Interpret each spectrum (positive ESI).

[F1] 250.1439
1) 81.0337 2 C5H5O+
2) 95.0495 2 C6H7O+
3) 98.0602 2 C5H8NO+
4) 107.0493 2 C7H7O+
5) 111.0441 3 C6H7O2+
6) 113.0599 2 C6H9O2+
7) 124.0759 2 C7H10NO+
8) 126.0552 2 C6H8NO2+
9) 138.0552 2 C7H8NO2+
10) 140.0707 3 C7H10NO2+
11) 141.0546 1 C7H9O3+
12) 146.0967 1 C10H12N+
13) 176.0705 1 C10H10NO2+ (C4H10O lost)
14) 176.1068 2 C11H14NO+ (C3H6O2 lost)
15) 186.0911 1 C12H12NO+ (C2H8O2 lost)
16) 188.1074 2 C12H14NO+ (C2H6O2 lost)
17) 188.1250 2
18) 190.0856 2 C11H12NO2+ (C3H8O lost)
19) 191.0810 2
20) 197.0810 1
21) 204.1022 6 C12H14NO2+ (C2H6O lost)
22) 204.1386 2 C13H18NO+ (CH2O2 lost)
23) 206.1174 3 C12H16NO2+ (C2H4O lost)
24) 232.0969 12
25) 232.1162 2
26) 232.1352 5
27) 233.0930 1
28) 250.1442 100 C14H20NO3+ precursor
Result: Composition C14H20NO3+; not identified further. RT 62 s.

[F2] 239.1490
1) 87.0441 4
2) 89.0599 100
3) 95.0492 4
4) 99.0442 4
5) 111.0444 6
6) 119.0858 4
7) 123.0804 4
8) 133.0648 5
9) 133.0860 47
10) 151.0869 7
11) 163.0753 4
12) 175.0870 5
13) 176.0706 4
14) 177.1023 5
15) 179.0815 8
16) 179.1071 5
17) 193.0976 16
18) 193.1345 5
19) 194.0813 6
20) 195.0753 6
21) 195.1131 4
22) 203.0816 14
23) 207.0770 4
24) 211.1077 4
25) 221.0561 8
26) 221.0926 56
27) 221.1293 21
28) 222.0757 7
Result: Low-mass fragments fit 151.0869 C8H11N2O+, 89.0599 C4H9O2+. Possible markers: 89.0599 (polyethylene glycol unit). RT 64 s.

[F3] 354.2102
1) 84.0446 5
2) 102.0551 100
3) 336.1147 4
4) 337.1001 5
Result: Ranked ion formulas (unconfirmed): C19H32NO3S+ (score 0.43, explains 60%). Low-mass fragments fit 102.0551 C4H8NO2+, 84.0446 C4H6NO+. RT 65 s.

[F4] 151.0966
1) 82.0140 4
2) 86.9929 5
3) 87.0442 36 C4H7O2+ (C2H8O2 lost)
4) 89.0598 100 C4H9O2+ from *CCOCCO
5) 100.0244 14
6) 105.0034 6
7) 105.0700 3
8) 110.0088 7
9) 128.0193 28
10) 133.0854 4
11) 151.0960 5 C6H15O4+ precursor
Result: [M+H]+ of C6H14O4, probably Triethylene glycol, OCCOCCOCCO. Likely class: Organooxygen compounds. RT 66 s.
Structure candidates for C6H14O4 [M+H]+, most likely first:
80% Triethylene glycol, OCCOCCOCCO
20% none of these

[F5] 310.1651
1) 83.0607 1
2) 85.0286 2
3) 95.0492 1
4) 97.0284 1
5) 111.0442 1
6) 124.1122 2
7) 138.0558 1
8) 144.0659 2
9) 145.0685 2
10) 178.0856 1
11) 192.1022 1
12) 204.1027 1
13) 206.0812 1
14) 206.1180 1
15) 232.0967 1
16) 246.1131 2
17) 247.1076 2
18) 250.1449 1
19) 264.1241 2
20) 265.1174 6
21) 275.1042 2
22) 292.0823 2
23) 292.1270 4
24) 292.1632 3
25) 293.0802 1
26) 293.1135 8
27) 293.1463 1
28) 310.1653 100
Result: Best ion formula, uncertain: C16H24NO5+. Another ion of the same compound would help confirm this. RT 68 s.

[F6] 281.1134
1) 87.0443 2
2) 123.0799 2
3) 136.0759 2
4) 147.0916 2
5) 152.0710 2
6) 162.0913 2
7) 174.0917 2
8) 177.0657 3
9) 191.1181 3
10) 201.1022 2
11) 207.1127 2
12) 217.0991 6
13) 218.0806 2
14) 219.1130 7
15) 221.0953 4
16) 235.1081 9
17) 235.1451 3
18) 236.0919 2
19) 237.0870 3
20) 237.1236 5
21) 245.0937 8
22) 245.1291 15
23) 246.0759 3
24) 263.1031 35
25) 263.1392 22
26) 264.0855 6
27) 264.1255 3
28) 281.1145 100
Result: Composition C13H17N2O5+; not identified further. This scan alone may not settle the call. RT 68 s.

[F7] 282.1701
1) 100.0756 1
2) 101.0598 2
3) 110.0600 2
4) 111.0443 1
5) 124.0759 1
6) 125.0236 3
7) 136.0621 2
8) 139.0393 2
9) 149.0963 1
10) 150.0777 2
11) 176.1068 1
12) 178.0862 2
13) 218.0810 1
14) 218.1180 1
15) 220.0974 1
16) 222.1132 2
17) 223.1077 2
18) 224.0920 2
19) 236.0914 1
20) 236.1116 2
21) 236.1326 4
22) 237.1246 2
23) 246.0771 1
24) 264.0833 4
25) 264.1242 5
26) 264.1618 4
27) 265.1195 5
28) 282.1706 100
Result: Best ion formula, uncertain: C15H24NO4+. RT 70 s.

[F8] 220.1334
1) 83.0494 3 C5H7O+
2) 84.0446 5 C4H6NO+
3) 86.0603 2 C4H8NO+
4) 99.0441 1 C5H7O2+
5) 101.0597 1 C5H9O2+
6) 110.0602 7 C6H8NO+
7) 111.0442 5 C6H7O2+
8) 114.0552 2 C5H8NO2+
9) 125.0595 1 C7H9O2+ (C6H9N lost)
10) 126.0550 5 C6H8NO2+ (C7H10 lost)
11) 128.0707 9 C6H10NO2+ (C7H8 lost)
12) 132.1024 2 C6H14NO2+ (C7H4 lost)
13) 142.0863 1 C7H12NO2+ (C6H6 lost)
14) 143.0706 2
15) 146.0812 1
16) 152.0708 4 C8H10NO2+ (C5H8 lost)
17) 160.0967 3
18) 170.0814 5
19) 174.0908 2 C11H12NO+ (C2H6O lost)
20) 174.1277 2 C12H16N+ (CH2O2 lost)
21) 185.0815 2
22) 188.0925 2
23) 202.0858 1
24) 202.1066 4
25) 202.1230 4 C13H16NO+ (H2O lost)
26) 203.0815 1
27) 205.1592 3
28) 220.1330 100 C13H18NO2+ precursor
Result: Ion C13H18NO2+, likely [M+H]+ of C13H17NO2; structure open. RT 70 s.

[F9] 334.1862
1) 160.0971 100 C7H14NO3+
2) 281.0660 3
3) 299.0761 3
Result: Best ion formula, uncertain: C15H28NO7+. Another ion of the same compound would help confirm this. RT 74 s.

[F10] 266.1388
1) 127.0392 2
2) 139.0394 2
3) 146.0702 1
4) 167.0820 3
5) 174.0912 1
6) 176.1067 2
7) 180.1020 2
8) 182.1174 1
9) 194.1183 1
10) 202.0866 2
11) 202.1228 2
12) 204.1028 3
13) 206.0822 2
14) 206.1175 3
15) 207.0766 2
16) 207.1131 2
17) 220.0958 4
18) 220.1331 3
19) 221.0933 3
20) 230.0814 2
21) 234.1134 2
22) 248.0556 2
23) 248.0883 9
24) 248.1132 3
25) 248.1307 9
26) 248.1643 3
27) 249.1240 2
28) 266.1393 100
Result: Composition C14H20NO4+; not identified further. This scan alone may not settle the call. RT 74 s.

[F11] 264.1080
1) 134.0813 4
2) 144.0658 100 C6H10NO3+
3) 190.0713 12 C7H12NO5+ (C3H6O2 lost)
4) 218.1183 4
5) 246.1129 8
Result: Ion C10H18NO7+, likely [M+H]+ of C10H17NO7; structure open. RT 75 s.
Structure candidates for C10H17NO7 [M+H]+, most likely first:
10% CC(O)C(NC(CCCC(=O)O)C(=O)O)C(=O)O
8% 2-acetamido-5-(2,3-dihydroxypropoxy)-5-oxopentanoic acid, CC(=O)NC(CCC(=O)OCC(O)CO)C(=O)O
82% none of these

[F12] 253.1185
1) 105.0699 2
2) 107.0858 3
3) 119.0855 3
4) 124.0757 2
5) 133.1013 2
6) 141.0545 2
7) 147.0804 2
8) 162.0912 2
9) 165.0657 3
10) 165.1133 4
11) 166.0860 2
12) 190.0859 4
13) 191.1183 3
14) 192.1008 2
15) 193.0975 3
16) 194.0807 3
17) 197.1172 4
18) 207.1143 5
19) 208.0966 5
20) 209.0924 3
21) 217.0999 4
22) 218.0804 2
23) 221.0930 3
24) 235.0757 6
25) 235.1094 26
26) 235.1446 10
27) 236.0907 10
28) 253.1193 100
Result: Composition C12H17N2O4+; not identified further. RT 78 s.

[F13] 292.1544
1) 95.0491 3 C6H7O+
2) 99.0444 2 C5H7O2+
3) 109.0651 1 C7H9O+
4) 113.0600 1 C6H9O2+
5) 121.0648 1 C8H9O+
6) 137.0600 2 C8H9O2+
7) 139.0756 1 C8H11O2+
8) 141.0548 1 C7H9O3+
9) 156.1017 1 C8H14NO2+
10) 165.0548 2 C9H9O3+
11) 167.0710 1 C9H11O3+
12) 175.0750 1 C11H11O2+
13) 193.0862 2 C11H13O3+ (C5H9NO lost)
14) 197.0808 2 C10H13O4+ (C6H9N lost)
15) 211.0611 2
16) 221.0816 2 C12H13O4+ (C4H9N lost)
17) 232.0977 1 C13H14NO3+ (C3H8O lost)
18) 239.0549 2
19) 239.0917 3
20) 246.1140 2
21) 246.1496 2 C15H20NO2+ (CH2O2 lost)
22) 257.0656 2
23) 257.1022 3
24) 274.1097 3
25) 274.1446 3 C16H20NO3+ (H2O lost)
26) 275.0756 1
27) 275.1059 2
28) 292.1555 100 C16H22NO4+ precursor
Result: Best ion formula, uncertain: C16H22NO4+. RT 81 s.
Structure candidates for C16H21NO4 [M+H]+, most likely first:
10% CC(=O)c1cc(CC(C)O)c(OCCCCC#N)cc1O
90% none of these

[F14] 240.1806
1) 81.0338 8 C5H5O+
2) 85.0286 5 C4H5O2+
3) 89.0599 51 C4H9O2+
4) 97.0286 5 C5H5O2+
5) 99.0442 11 C5H7O2+
6) 107.0701 5 C4H11O3+
7) 111.0442 5 C6H7O2+
8) 113.0597 6 C6H9O2+
9) 133.0860 33
10) 151.0967 6 C6H15O4+ (C4H11NO lost)
11) 166.0864 5
12) 173.0813 6
13) 176.0701 5
14) 177.1132 5 C8H17O4+ (C2H9NO lost)
15) 178.0865 5
16) 180.1024 4
17) 180.1381 5
18) 181.0973 8
19) 194.0812 13
20) 195.1232 100 C8H19O5+ (C2H7N lost)
21) 204.0658 7
22) 204.1021 5
23) 208.0243 6
24) 222.0407 15
25) 222.0756 26
26) 222.1109 14
27) 222.1483 15
28) 223.1103 8
Result: Ion C10H26NO5+, likely [M+NH4]+ of C10H22O5; structure open. This scan alone may not settle the call. RT 83 s.

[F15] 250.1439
1) 87.0555 3
2) 98.0602 2 C5H8NO+
3) 107.0491 2 C7H7O+
4) 111.0441 3 C6H7O2+
5) 113.0599 2 C6H9O2+
6) 118.0499 2 C4H8NO3+
7) 124.0521 2 C7H8O2+•
8) 124.0759 3 C7H10NO+
9) 126.0549 2 C6H8NO2+
10) 138.0551 2 C7H8NO2+
11) 140.0707 3 C7H10NO2+
12) 141.0547 4 C7H9O3+
13) 155.0702 2 C8H11O3+ (C6H9N lost)
14) 176.1062 3
15) 187.0426 2
16) 188.1260 4
17) 190.1226 2 C12H16NO+ (C2H4O2 lost)
18) 204.1015 6 C12H14NO2+ (C2H6O lost)
19) 204.1373 2
20) 205.0970 2
21) 206.1176 3 C12H16NO2+ (C2H4O lost)
22) 218.1022 2
23) 232.0605 2
24) 232.0965 11
25) 232.1165 3
26) 232.1361 5
27) 233.0923 1
28) 250.1442 100 C14H20NO3+ precursor
Result: Composition C14H20NO3+; not identified further. RT 87 s.

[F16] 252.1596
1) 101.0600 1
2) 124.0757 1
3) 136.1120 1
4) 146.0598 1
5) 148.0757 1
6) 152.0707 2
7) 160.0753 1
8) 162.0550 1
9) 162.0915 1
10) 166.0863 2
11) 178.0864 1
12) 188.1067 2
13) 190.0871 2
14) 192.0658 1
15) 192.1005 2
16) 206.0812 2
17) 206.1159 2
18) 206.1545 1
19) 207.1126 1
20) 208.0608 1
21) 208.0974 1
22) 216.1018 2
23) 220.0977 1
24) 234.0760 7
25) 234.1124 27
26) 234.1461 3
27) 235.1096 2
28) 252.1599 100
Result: Best ion formula, uncertain: C14H22NO3+. RT 87 s.

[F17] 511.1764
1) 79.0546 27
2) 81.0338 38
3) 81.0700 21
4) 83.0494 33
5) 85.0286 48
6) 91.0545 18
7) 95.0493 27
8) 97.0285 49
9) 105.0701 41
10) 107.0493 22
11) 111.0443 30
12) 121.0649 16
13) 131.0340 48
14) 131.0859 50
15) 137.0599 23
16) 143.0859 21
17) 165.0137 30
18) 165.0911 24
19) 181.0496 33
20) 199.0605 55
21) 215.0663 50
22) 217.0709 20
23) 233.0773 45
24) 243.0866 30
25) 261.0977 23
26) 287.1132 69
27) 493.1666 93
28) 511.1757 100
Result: Ranked ion formulas (unconfirmed): C19H31N2O14+ (score 0.66, explains 96%). Assuming C19H31N2O14+: assigned ions: 493.1666 C19H29N2O13+, 287.1132 C13H19O7+, 261.0977 C11H17O7+, 243.0866 C11H15O6+, 233.0773 C8H13N2O6+, 217.0709 C9H13O6+, 215.0663 C8H11N2O5+, 199.0605 C9H11O5+, 181.0496 C9H9O4+, 165.0911 C10H13O2+, 165.0137 C3H5N2O6+, 143.0859 C11H11+, 137.0599 C8H9O2+, 131.0859 C10H11+, 131.0340 C5H7O4+, 121.0649 C8H9O+, 111.0443 C6H7O2+, 107.0493 C7H7O+, 105.0701 C8H9+, 97.0285 C5H5O2+, 95.0493 C6H7O+, 91.0545 C7H7+, 85.0286 C4H5O2+, 83.0494 C5H7O+, 81.0700 C6H9+, 81.0338 C5H5O+, 79.0546 C6H7+. Losses from the precursor: H2O to 493.1666. RT 88 s.

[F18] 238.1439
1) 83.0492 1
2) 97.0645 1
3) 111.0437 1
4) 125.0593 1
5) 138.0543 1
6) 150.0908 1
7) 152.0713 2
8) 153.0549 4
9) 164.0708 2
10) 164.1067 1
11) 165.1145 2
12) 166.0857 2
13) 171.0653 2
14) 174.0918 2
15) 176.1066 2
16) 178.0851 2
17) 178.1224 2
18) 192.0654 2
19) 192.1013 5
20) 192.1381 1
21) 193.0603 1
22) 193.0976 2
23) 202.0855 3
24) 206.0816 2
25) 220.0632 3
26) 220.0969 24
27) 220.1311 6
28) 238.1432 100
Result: Best ion formula, uncertain: C13H20NO3+. RT 88 s.

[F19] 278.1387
1) 83.0493 1 C5H7O+
2) 95.0493 1 C6H7O+
3) 99.0443 1 C5H7O2+
4) 109.0651 1 C7H9O+
5) 125.0598 2 C7H9O2+
6) 137.0599 1 C8H9O2+
7) 144.0655 4 C6H10NO3+
8) 151.0754 2 C9H11O2+
9) 153.0549 1 C8H9O3+
10) 158.0811 3 C7H12NO3+
11) 179.0701 2 C10H11O3+ (C5H9NO lost)
12) 190.0867 1 C11H12NO2+ (C4H8O2 lost)
13) 197.0814 2 C10H13O4+ (C5H7N lost)
14) 207.0656 1 C11H11O4+ (C4H9N lost)
15) 216.1390 1 C14H18NO+ (CH2O3 lost)
16) 218.1181 1 C13H16NO2+ (C2H4O2 lost)
17) 225.0760 3
18) 225.1124 2 C12H17O4+ (C3H3N lost)
19) 232.0978 1 C13H14NO3+ (C2H6O lost)
20) 232.1340 3 C14H18NO2+ (CH2O2 lost)
21) 243.0872 3
22) 243.1228 1
23) 250.1087 1
24) 260.0896 4
25) 260.1296 5
26) 260.1652 1
27) 261.1242 2
28) 278.1396 100 C15H20NO4+ precursor
Result: Composition C15H20NO4+; not identified further. RT 88 s.

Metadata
Source given for the study: Ocean Environmental Samples
MS platform: Q Exactive
Method: Q Exactive
Dataset: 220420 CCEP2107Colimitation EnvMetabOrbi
